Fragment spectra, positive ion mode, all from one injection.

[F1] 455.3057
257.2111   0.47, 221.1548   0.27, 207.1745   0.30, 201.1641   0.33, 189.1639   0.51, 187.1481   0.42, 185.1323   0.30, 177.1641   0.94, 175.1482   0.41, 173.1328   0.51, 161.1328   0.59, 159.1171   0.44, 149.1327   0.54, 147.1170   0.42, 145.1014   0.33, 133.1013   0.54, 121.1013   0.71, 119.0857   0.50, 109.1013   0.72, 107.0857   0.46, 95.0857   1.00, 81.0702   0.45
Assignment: By mass alone: 173.1328 C13H17+, 161.1328 C12H17+, 159.1171 C12H15+, 149.1327 C11H17+, 147.1170 C11H15+, 145.1014 C11H13+, 133.1013 C10H13+, 121.1013 C9H13+, 119.0857 C9H11+, 109.1013 C8H13+, 107.0857 C8H11+, 95.0857 C7H11+, 81.0702 C6H9+. Tentative formulas, best first: C31H39N2O+ (score 0.15, explains 95%). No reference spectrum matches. RT = 278 s

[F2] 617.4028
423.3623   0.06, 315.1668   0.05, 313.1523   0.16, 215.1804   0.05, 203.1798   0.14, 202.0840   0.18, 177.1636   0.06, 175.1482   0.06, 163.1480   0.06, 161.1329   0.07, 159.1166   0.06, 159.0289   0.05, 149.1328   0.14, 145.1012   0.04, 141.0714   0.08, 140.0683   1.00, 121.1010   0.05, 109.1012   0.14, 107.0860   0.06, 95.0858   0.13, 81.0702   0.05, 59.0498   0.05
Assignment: The ion is C36H57O8+. A better scan would help confirm this. Much of the strong signal is not assigned to this ion. RT = 268 s

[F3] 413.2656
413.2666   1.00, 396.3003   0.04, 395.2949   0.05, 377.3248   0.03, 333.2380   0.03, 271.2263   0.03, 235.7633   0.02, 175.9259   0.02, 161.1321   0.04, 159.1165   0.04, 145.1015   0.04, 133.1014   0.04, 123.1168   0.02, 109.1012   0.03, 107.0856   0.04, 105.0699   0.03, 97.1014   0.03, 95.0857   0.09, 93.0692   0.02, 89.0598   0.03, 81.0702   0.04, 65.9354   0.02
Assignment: Ion C24H38NaO4+, likely [M+Na]+ of C24H38O4; structure open. RT = 269 s.
Assigned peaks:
- 413.2666 = C24H38NaO4+ (precursor)
- 271.2263 = C16H31O3+ loss of C8H7NaO
- 161.1321 = C12H17+
- 159.1165 = C12H15+
- 145.1015 = C11H13+
- 133.1014 = C10H13+
- 123.1168 = C9H15+
- 109.1012 = C8H13+
- 107.0856 = C8H11+
- 105.0699 = C8H9+
- 97.1014 = C7H13+
- 95.0857 = C7H11+
- 93.0692 = C7H9+
- 81.0702 = C6H9+
Possible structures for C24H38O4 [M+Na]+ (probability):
- 8% 3a,7k-chenodeoxy-cholic-acid, CC(CCC(=O)O)C1CCC2C3C(=O)CC4CC(O)CCC4(C)C3CCC12C
- 4% 3beta,6beta-Dihydroxychol-4-en-24-oic Acid, CC(CCC(=O)O)C1CCC2C3CC(O)C4=CC(O)CCC4(C)C3CCC12C
- 88% something else

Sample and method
Source: Mus musculus
MS platform: QExactive
Study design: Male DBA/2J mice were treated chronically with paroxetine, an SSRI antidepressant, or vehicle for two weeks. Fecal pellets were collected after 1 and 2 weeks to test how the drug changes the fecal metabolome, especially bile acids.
Run details: time: 1 week; material: feces; strain: DBA/2J
Title: Mouse Paroxetine administration
